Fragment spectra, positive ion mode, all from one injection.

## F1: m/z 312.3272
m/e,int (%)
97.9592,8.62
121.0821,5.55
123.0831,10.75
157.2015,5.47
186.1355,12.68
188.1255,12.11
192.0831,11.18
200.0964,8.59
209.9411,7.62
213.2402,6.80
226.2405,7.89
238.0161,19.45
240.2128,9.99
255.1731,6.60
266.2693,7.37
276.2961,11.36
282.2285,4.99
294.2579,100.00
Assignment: The ion is C20H42NO+. A better scan would help confirm this. Much of the strong signal is not assigned to this ion. It comes off at 513 s.

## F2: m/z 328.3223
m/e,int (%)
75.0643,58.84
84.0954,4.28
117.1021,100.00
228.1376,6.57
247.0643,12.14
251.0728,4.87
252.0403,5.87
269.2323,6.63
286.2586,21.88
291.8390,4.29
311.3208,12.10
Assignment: Best ion formula, uncertain: C20H42NO2+. Much of the strong signal is not assigned to this ion. It comes off at 508 s.

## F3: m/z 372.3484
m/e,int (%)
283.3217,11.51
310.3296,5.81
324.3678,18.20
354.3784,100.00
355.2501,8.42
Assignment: Best ion formula, uncertain: C22H46NO3+. Much of the strong signal is not assigned to this ion. It comes off at 513 s.

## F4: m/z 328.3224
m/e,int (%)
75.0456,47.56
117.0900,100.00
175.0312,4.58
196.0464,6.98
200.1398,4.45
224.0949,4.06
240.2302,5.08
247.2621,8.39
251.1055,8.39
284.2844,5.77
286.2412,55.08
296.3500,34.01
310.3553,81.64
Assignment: Best ion formula, uncertain: C20H42NO2+. Much of the strong signal is not assigned to this ion. It comes off at 528 s.

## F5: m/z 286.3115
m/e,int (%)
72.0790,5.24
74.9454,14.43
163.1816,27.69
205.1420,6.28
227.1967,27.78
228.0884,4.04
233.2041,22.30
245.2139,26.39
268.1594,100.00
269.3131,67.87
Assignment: Best ion formula, uncertain: C18H40NO+. A better scan would help confirm this. Much of the strong signal is not assigned to this ion. It comes off at 519 s.

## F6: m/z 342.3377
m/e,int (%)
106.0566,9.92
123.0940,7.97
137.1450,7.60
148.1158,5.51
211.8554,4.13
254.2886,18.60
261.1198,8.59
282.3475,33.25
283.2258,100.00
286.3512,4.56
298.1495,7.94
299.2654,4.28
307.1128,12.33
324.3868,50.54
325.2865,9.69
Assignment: Best ion formula, uncertain: C21H44NO2+. Much of the strong signal is not assigned to this ion. It comes off at 541 s.

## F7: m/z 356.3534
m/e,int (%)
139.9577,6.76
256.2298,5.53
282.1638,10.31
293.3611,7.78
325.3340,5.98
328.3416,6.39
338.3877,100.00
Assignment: Best ion formula, uncertain: C22H46NO2+. Much of the strong signal is not assigned to this ion. It comes off at 516 s.

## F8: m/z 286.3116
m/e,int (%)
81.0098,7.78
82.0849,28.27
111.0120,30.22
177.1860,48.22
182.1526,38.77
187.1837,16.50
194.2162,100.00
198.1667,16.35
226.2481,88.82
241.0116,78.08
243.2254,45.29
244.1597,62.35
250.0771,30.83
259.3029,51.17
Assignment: Best ion formula, uncertain: C18H40NO+. A better scan would help confirm this. Much of the strong signal is not assigned to this ion. It comes off at 529 s.

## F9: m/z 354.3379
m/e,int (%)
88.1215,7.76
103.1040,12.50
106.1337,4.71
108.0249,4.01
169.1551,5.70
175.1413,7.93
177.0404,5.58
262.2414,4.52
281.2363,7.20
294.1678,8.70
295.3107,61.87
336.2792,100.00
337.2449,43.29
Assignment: Best ion formula, uncertain: C22H44NO2+. Much of the strong signal is not assigned to this ion. It comes off at 526 s.

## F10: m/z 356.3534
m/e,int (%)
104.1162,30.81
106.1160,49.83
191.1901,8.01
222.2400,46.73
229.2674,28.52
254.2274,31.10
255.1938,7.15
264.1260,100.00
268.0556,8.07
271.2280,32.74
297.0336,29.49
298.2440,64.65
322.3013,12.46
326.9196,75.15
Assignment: The ion is C22H46NO2+. Much of the strong signal is not assigned to this ion. It comes off at 546 s.

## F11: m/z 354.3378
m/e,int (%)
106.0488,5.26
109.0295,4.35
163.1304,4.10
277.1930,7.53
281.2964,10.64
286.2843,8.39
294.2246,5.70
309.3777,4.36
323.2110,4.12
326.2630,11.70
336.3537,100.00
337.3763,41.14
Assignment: Best ion formula, uncertain: C22H44NO2+. Much of the strong signal is not assigned to this ion. It comes off at 506 s.

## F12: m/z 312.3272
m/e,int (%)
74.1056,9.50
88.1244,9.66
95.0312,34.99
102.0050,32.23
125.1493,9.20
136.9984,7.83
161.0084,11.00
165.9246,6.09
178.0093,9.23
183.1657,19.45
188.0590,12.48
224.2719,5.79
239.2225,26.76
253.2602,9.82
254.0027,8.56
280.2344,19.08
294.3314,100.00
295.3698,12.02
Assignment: Best ion formula, uncertain: C20H42NO+. A better scan would help confirm this. Much of the strong signal is not assigned to this ion. It comes off at 543 s.

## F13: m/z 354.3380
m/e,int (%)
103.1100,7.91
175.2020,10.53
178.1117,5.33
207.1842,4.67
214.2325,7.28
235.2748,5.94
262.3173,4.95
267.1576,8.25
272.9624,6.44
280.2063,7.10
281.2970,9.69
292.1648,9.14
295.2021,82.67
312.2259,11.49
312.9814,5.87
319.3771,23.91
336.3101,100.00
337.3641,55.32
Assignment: Best ion formula, uncertain: C22H44NO2+. A better scan would help confirm this. Much of the strong signal is not assigned to this ion. It comes off at 536 s.

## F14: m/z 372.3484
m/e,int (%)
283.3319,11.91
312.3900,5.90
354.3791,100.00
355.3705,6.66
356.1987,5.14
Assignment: The ion is C22H46NO3+. A better scan would help confirm this. Much of the strong signal is not assigned to this ion. It comes off at 525 s.

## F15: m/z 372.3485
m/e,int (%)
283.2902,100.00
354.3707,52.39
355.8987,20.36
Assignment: Best ion formula, uncertain: C22H46NO3+. Much of the strong signal is not assigned to this ion. It comes off at 534 s.

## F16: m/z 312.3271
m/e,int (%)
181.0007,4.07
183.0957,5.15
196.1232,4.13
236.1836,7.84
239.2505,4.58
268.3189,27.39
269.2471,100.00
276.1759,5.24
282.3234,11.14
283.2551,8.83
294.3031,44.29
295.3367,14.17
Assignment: Best ion formula, uncertain: C20H42NO+. This ion alone may not settle the call. Much of the strong signal is not assigned to this ion. It comes off at 524 s.

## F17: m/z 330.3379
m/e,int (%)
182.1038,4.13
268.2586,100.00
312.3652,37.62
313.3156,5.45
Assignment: Likely formula C20H40O2 ([M+NH4]+, ion C20H44NO2+). Much of the strong signal is not assigned to this ion. It comes off at 526 s.

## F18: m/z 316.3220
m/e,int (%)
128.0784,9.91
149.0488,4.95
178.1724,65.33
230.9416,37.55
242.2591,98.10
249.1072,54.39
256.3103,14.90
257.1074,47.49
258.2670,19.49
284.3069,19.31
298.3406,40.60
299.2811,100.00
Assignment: Best ion formula, uncertain: C19H42NO2+. Much of the strong signal is not assigned to this ion. It comes off at 545 s.

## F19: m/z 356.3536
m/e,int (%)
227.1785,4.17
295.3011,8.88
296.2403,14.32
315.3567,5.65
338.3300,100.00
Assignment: The ion is C22H46NO2+. A better scan would help confirm this. Much of the strong signal is not assigned to this ion. It comes off at 536 s.

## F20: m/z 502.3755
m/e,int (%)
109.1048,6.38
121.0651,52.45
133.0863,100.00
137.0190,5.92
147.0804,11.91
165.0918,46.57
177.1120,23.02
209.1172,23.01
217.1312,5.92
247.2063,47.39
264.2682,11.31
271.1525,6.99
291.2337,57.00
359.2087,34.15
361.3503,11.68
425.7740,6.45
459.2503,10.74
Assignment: Tentatively CCCCCCCCCc1ccc(OCCOCCOCCOCCOCCOCCO)cc1 or a related isomer (C27H48O7, [M+NH4]+). It comes off at 514 s.
Peaks: m/z 121.0651 C8H9O+; m/z 147.0804 C10H11O+; m/z 165.0918 C10H13O2+; m/z 209.1172 C12H17O3+; m/z 247.2063 C17H27O+; m/z 359.2087 C18H31O7+
Structure candidates for C27H48O7 [M+NH4]+, most likely first: CCCCCCCCCc1ccc(OCCOCCOCCOCCOCCOCCO)cc1: 0.37; CCCCCCC(C)(C)c1ccc(OCCOCCOCCOCCOCCOCCO)cc1: 0.29; CCC(C)CCC(CC)c1ccc(OCCOCCOCCOCCOCCOCCO)cc1: 0.04; not listed: 0.30

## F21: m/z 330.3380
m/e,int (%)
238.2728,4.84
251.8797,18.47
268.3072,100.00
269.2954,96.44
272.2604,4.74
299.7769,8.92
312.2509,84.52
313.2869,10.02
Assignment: Best ion formula, uncertain: C20H44NO2+. Much of the strong signal is not assigned to this ion. It comes off at 536 s.

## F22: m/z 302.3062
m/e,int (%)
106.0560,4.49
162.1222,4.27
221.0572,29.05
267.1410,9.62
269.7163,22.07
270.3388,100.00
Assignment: The ion is C18H40NO2+. Much of the strong signal is not assigned to this ion. It comes off at 521 s.

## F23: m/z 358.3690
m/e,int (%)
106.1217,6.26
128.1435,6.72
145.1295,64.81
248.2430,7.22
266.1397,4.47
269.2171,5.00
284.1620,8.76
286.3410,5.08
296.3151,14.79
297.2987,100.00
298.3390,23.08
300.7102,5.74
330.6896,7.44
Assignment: Best ion formula, uncertain: C22H48NO2+. Much of the strong signal is not assigned to this ion. It comes off at 539 s.

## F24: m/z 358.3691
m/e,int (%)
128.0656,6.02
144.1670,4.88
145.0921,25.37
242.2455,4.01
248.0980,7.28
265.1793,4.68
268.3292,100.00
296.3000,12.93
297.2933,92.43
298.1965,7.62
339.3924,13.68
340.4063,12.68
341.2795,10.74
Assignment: Best ion formula, uncertain: C22H48NO2+. Much of the strong signal is not assigned to this ion. It comes off at 519 s.

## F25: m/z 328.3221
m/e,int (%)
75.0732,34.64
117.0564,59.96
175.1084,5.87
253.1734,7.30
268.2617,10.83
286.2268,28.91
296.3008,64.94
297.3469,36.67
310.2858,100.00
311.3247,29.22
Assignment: Best ion formula, uncertain: C20H42NO2+. Much of the strong signal is not assigned to this ion. It comes off at 538 s.

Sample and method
Source: Homo sapiens
Acquired on: LTQ Orbitrap Velos
Treatment: viral protein NSP11 plasmid
Material: cells
Strain: HEK293T
Time: 48 h
Data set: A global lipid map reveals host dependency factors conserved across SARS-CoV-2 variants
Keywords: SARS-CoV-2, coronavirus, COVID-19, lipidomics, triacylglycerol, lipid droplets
